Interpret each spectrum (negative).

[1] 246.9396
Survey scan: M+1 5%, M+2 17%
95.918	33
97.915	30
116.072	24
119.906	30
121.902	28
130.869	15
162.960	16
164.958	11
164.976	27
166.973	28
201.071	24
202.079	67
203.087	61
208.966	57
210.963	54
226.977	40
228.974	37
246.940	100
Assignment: Likely inorganic or metal-containing ion. Observed at 3.0 min. Collision energy 40.

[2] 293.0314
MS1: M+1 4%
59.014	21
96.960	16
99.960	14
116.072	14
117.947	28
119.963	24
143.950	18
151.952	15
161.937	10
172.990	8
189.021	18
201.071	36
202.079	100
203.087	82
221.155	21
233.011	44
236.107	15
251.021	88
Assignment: Losses from the precursor: C2H2O to 251.021, C2H4O2 to 233.011. By mass alone: 116.072 C5H10NO2-, 59.014 C2H3O2-. Observed at 3.0 min. Collision energy 40.

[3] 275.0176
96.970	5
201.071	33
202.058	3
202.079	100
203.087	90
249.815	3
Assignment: The ion is C6H12O10P-. Much of the strong signal is not assigned to this ion. Observed at 3.0 min. Collision energy 30.

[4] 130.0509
88.040	100	C3H6NO2- loss of C2H2O
130.052	14	C5H8NO3- (precursor)
Assignment: Ion C5H8NO3-, likely [M-H]- of C5H9NO3; structure open. A better scan would help confirm this. The spectrum may be mixed. Observed at 2.8 min. Collision energy 40.
Candidates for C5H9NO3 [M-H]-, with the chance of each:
0.07 N-Acetyl-beta-alanine, CC(=O)NCCC(=O)O
0.03 O=C(C=CO)NCCO (in silico)
0.90 something else

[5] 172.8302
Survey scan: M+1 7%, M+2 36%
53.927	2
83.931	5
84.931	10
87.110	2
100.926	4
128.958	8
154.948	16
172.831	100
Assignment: Likely inorganic or metal-containing ion. Observed at 2.9 min. Collision energy 40.

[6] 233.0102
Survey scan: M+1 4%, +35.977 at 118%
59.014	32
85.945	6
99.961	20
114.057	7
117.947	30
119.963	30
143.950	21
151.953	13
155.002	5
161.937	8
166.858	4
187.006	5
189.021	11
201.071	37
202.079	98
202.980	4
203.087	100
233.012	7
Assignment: Losses from the precursor: CO2 to 189.021. Observed at 3.1 min. Collision energy 40.

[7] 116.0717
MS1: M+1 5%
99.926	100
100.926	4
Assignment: Ion C5H10NO2-, likely [M-H]- of C5H11NO2; structure open. Much of the strong signal is not assigned to this ion. Observed at 3.0 min. Collision energy 40.

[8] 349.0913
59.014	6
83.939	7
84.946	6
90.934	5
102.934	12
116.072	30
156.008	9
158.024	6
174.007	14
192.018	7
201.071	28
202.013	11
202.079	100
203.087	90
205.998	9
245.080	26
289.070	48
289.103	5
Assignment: Losses from the precursor: C2H4O2 to 289.070. By mass alone: 116.072 C5H10NO2-, 59.014 C2H3O2-. Observed at 3.0 min. Collision energy 40.

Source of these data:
MS platform: Thermo Orbitrap Exploris 120
Run type: pooled QC
Run details: material: Colon; chromatography: HILIC; Atlantis Premier BEH Z-HILIC Column (2.1 × 100 mm, 1.7 μm)
Study: Metabolic Flux Analysis of Glycolysis and the Pentose Phosphate Pathway Using U-¹³C-Glucose Stable Isotope Tracing in WT type and TIGAR-knockout HIEC-6 cells
